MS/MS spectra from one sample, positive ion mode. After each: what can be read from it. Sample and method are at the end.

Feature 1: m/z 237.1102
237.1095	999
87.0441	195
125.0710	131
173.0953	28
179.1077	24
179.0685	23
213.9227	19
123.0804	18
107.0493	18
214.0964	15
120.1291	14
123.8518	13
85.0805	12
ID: Reads as inorganic or metal-containing ion. This scan alone may not settle the call. RT = 1.7 min

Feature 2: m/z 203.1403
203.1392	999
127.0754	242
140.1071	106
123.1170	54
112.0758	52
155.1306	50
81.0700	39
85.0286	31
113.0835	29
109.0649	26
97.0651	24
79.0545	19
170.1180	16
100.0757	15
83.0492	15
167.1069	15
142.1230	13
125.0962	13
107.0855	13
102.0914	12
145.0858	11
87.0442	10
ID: Ion formula probably C9H19N2O3+. RT = 1.1 min.
Peaks:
- 203.1392: C9H19N2O3+ precursor
- 145.0858: C7H13O3+ loss of C2H6N2
- 142.1230: C8H16NO+ loss of CH3NO2
- 140.1071: C8H14NO+ loss of CH5NO2
- 127.0754: C7H11O2+ loss of C2H8N2O
- 125.0962: C8H13O+ loss of CH6N2O2
- 112.0758: C6H10NO+ loss of C3H9NO2
- 109.0649: C7H9O+ loss of C2H10N2O2
- 107.0855: C8H11+ loss of CH8N2O3
- 102.0914: C5H12NO+ loss of C4H7NO2
- 100.0757: C5H10NO+ loss of C4H9NO2
- 97.0651: C6H9O+ loss of C3H10N2O2
- 87.0442: C4H7O2+ loss of C5H12N2O
- 85.0286: C4H5O2+ loss of C5H14N2O
- 83.0492: C5H7O+ loss of C4H12N2O2
- 81.0700: C6H9+ loss of C3H10N2O3
- 79.0545: C6H7+ loss of C3H12N2O3

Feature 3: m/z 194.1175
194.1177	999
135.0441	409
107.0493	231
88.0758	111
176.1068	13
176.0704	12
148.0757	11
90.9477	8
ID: Likely formula C11H15NO2 ([M+H]+, ion C11H16NO2+). RT = 0.5 min.
Peaks:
- 194.1177: C11H16NO2+ precursor
- 135.0441: C8H7O2+ loss of C3H9N
- 107.0493: C7H7O+ loss of C4H9NO
- 88.0758: C4H10NO+ loss of C7H6O
Structure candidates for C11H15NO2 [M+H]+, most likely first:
- 3-(4-hydroxyphenyl)-N,N-dimethylpropanamide, CN(C)C(=O)CCc1ccc(O)cc1, p=11%
- 2-phenyl-2-(propylamino)acetic acid, CCCNC(C(=O)O)c1ccccc1, p=4%
- not listed, p=85%

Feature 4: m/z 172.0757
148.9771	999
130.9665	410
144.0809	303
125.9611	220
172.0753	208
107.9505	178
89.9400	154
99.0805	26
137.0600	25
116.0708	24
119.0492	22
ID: The ion is C11H10NO+. This scan alone may not settle the call. Some main peaks are unassigned, so the spectrum may be mixed. RT = 1.0 min

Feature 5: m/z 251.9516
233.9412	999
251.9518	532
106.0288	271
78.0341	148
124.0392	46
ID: Neutral losses: H2O to 233.9412. No confident formula. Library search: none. RT = 1.3 min

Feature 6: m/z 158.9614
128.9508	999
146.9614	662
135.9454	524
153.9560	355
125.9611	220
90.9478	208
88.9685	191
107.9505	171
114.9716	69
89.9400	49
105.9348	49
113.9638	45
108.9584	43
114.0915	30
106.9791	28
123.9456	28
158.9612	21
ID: Reads as inorganic or metal-containing ion. RT = 1.1 min

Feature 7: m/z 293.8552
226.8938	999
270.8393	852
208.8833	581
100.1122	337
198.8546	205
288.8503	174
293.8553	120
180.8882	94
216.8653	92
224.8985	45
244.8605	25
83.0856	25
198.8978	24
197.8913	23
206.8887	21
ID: Reads as inorganic or metal-containing ion. RT = 0.6 min

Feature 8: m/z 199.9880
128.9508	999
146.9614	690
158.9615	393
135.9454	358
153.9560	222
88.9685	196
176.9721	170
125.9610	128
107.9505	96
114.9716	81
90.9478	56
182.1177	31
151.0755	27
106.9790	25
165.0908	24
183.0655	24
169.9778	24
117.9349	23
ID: Reads as inorganic or metal-containing ion. RT = 1.6 min

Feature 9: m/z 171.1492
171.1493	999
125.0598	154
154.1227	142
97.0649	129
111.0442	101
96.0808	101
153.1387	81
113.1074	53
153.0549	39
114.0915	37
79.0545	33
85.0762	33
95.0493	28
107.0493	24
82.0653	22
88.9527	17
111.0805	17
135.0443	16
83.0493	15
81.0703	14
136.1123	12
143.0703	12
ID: Likely formula C9H18N2O ([M+H]+, ion C9H19N2O+). RT = 0.5 min.
Peaks:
- 171.1493: C9H19N2O+ precursor
- 154.1227: C9H16NO+ loss of NH3
- 153.1387: C9H17N2+ loss of H2O
- 136.1123: C9H14N+ loss of H2O + NH3
- 114.0915: C6H12NO+ loss of C3H7N
- 113.1074: C6H13N2+ loss of C3H6O
- 111.0805: C7H11O+ loss of C2H8N2
- 97.0649: C6H9O+ loss of C3H10N2
- 96.0808: C6H10N+ loss of C3H9NO
- 85.0762: C4H9N2+ loss of C5H10O
- 83.0493: C5H7O+ loss of C4H12N2
- 82.0653: C5H8N+ loss of C4H11NO
- 81.0703: C6H9+ loss of C3H10N2O
- 79.0545: C6H7+ loss of C3H12N2O

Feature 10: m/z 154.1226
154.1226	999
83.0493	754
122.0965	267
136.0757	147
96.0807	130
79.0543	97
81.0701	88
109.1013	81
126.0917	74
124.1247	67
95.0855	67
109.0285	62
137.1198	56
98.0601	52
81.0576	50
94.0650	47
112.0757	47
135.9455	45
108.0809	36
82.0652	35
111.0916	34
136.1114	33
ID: Likely formula C9H15NO ([M+H]+, ion C9H16NO+). RT = 0.8 min.
Peaks:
- 154.1226: C9H16NO+ precursor
- 136.1114: C9H14N+ loss of H2O
- 126.0917: C7H12NO+ loss of C2H4
- 122.0965: C8H12N+ loss of CH4O
- 112.0757: C6H10NO+ loss of C3H6
- 109.1013: C8H13+ loss of CH3NO
- 108.0809: C7H10N+ loss of C2H6O
- 98.0601: C5H8NO+ loss of C4H8
- 96.0807: C6H10N+ loss of C3H6O
- 95.0855: C7H11+ loss of C2H5NO
- 94.0650: C6H8N+ loss of C3H8O
- 83.0493: C5H7O+ loss of C4H9N
- 82.0652: C5H8N+ loss of C4H8O
- 81.0701: C6H9+ loss of C3H7NO
- 79.0543: C6H7+ loss of C3H9NO

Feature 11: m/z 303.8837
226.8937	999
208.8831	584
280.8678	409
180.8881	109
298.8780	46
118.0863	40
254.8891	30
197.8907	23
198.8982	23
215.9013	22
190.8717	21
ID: Reads as inorganic or metal-containing ion. RT = 1.2 min

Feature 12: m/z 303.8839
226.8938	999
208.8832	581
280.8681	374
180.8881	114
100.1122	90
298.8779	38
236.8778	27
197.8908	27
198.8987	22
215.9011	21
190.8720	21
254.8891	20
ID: Reads as inorganic or metal-containing ion. RT = 0.5 min

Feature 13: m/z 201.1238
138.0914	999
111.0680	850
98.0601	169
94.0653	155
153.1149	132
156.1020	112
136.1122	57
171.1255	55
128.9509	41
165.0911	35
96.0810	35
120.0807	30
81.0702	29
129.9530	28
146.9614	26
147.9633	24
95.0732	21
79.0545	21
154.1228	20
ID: Ion formula probably C9H17N2O3+. RT = 1.4 min.
Peaks:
- 156.1020: C8H14NO2+ loss of CH3NO
- 138.0914: C8H12NO+ loss of CH5NO2
- 98.0601: C5H8NO+ loss of C4H9NO2
- 94.0653: C6H8N+ loss of C3H9NO3

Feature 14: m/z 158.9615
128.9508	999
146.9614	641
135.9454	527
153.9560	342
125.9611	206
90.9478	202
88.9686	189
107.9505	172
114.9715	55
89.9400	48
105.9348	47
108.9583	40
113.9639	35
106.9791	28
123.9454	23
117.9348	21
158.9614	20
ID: Reads as inorganic or metal-containing ion. RT = 0.6 min

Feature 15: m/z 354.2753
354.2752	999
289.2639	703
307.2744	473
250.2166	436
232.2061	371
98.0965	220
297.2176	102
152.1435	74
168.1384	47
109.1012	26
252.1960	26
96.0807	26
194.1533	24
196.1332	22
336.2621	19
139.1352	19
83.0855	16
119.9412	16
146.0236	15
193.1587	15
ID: Likely formula C19H35N3O3 ([M+H]+, ion C19H36N3O3+). RT = 1.4 min.
Peaks:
- 354.2752: C19H36N3O3+ precursor
- 297.2176: C16H29N2O3+ loss of C3H7N
- 250.2166: C16H28NO+ loss of C3H8N2O2
- 232.2061: C16H26N+ loss of C3H10N2O3
- 168.1384: C10H18NO+ loss of C9H18N2O2
- 152.1435: C10H18N+
- 98.0965: C6H12N+

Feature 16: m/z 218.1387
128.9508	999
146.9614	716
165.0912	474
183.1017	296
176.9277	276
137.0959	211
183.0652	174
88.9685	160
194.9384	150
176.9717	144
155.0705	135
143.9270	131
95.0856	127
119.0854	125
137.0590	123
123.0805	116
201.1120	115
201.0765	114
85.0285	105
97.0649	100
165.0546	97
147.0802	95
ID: Likely formula C10H16O4 ([M+NH4]+, ion C10H20NO4+). Some main peaks are unassigned, so the spectrum may be mixed. RT = 0.7 min

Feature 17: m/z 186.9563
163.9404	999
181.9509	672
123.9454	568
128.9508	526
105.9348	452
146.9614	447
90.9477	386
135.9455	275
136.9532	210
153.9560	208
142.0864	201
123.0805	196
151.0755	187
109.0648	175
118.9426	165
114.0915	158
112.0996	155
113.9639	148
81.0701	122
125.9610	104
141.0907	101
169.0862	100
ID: Reads as inorganic or metal-containing ion. RT = 0.7 min

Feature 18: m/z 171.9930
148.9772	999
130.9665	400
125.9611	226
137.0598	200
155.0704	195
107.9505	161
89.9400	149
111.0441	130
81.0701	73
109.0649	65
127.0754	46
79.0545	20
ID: Reads as inorganic or metal-containing ion. RT = 0.6 min

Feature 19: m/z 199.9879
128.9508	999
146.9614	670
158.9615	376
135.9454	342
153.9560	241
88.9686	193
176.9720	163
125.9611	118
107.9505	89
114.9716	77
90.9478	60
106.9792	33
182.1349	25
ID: Reads as inorganic or metal-containing ion. RT = 0.6 min

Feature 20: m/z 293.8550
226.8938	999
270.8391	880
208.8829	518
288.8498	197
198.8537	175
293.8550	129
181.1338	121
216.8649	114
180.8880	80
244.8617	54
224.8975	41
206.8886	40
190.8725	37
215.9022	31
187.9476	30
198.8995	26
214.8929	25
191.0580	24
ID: Reads as inorganic or metal-containing ion. RT = 1.5 min

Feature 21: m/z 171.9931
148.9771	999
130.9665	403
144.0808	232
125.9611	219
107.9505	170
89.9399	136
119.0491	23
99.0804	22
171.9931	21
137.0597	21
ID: Reads as inorganic or metal-containing ion. RT = 1.1 min

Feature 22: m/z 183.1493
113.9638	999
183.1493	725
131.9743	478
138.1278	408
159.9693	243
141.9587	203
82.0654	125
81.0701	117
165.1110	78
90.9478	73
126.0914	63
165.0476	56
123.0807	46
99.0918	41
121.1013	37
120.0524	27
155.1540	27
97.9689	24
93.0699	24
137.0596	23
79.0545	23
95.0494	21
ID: The ion is C10H19N2O+. Another ion of the same compound would help confirm this. Some main peaks are unassigned, so the spectrum may be mixed. RT = 0.5 min

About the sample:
Sample origin: Marinobacter
Mass spectrometer: Q Exactive
Study design: Small molecules were examined in the inhibitory zone of Marinobacter cultures. Cultures appear to be grown with and without 3 mM iron, with A and B series replicates, and compared by LC-MS/MS.
Preparation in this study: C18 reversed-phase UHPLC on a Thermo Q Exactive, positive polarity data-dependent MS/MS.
Sample metadata: treatment: iron 3 mM
Study: Bacterial inhibitory zone exp 20190118
MassIVE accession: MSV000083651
